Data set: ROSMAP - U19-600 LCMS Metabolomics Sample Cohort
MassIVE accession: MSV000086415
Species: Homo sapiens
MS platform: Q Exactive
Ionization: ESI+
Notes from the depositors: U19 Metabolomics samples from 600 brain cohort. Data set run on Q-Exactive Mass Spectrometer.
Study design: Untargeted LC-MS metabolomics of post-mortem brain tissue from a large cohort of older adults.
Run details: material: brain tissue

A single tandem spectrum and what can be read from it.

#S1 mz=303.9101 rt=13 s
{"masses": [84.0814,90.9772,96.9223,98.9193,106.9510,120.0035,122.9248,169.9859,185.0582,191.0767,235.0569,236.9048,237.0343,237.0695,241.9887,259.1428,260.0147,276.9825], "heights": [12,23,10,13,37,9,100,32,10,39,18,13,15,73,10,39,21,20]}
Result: Small ions: 84.0814 C5H10N+. No formula scored well. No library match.
